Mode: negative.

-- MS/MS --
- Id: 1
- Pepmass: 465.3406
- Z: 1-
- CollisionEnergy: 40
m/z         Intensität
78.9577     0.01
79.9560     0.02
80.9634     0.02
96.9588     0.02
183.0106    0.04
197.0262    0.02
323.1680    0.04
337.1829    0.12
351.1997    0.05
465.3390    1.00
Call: Candidate ion formulas, none certain: C28H49O3S- (69% of fragment height). RT 6.9 min.

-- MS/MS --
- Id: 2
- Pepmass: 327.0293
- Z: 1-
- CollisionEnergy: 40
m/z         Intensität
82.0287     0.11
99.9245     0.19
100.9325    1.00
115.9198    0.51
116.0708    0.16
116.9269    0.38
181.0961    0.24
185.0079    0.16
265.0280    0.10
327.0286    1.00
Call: Likely inorganic or metal-containing ion. Confidence 0.80. RT 6.9 min.

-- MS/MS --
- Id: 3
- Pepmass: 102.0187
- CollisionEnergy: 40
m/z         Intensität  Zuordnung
59.0127     0.23        C2H3O2- (loss of HNCO)
60.0080     0.45        CH2NO2- (loss of C2H2O)
83.9295     0.03
84.9296     0.06
99.9247     0.19
102.0184    1.00        C3H4NO3- precursor
Call: Ion formula probably C3H4NO3-. Confidence 0.83. The spectrum may be mixed. RT 6.9 min.

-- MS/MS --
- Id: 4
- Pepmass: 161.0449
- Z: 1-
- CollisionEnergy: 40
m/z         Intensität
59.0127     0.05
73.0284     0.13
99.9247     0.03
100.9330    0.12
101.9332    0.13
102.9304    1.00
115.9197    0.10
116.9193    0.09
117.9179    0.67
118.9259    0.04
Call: Ion formula probably C6H9O5-. Some main peaks are unassigned, so the spectrum may be mixed. The spectrum may be mixed. RT 6.9 min.

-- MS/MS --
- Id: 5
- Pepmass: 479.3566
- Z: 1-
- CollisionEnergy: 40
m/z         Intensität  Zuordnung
79.9564     0.02
80.9641     0.02        HO3S-
100.9322    0.02
183.0114    0.03        C8H7O3S-
197.0269    0.07        C9H9O3S-
323.1701    0.02
337.1855    0.08
351.1993    0.08        C20H31O3S-
365.2149    0.03        C21H33O3S-
479.3543    1.00        C29H51O3S- precursor
Call: Ion formula probably C29H51O3S-. Confidence 0.77. RT 6.9 min.
Ranked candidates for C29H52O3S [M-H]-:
  CCCCCCCCCCCCc1c(CCCCCCCCCCC)cccc1S(=O)(=O)O (in silico), p=0.06
  CCCCCCCCCCCCc1cccc(S(=O)(=O)O)c1CCCCCCCCCCC (in silico), p=0.04
  none of these, p=0.90

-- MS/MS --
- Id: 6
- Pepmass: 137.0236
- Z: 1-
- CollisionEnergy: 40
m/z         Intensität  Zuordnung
93.0334     0.45        C6H5O- (loss of CO2)
99.9233     0.01
108.0204    0.01
109.0282    0.02        C6H5O2- (loss of CO)
135.0089    0.01
137.0230    1.00        C7H5O3- precursor
Call: Ion formula C7H5O3-; adduct and structure open. This scan alone may not settle the call. Confidence 0.98. RT 6.9 min.

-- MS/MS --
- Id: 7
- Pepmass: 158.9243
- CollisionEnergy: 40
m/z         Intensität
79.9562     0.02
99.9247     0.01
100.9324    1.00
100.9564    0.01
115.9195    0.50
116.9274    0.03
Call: Likely inorganic or metal-containing ion. Confidence 0.80. The spectrum may be mixed. RT 6.9 min.

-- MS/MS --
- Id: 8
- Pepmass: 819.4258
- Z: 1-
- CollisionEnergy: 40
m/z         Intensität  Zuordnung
82.0286     0.19        C4H4NO-
113.0706    0.19        C5H9N2O-
116.0706    0.31        C5H10NO2-
127.0506    0.20        C5H7N2O2-
128.0341    1.00        C5H6NO3-
169.1341    0.32        C9H17N2O-
212.1398    0.31
213.1234    0.60        C10H17N2O3-
579.3459    0.23
819.4247    0.63        C38H59N8O12- precursor
Call: Likely formula C38H60N8O12 ([M-H]-, ion C38H59N8O12-). Class: Polypeptides. Confidence 0.75. RT 6.9 min.
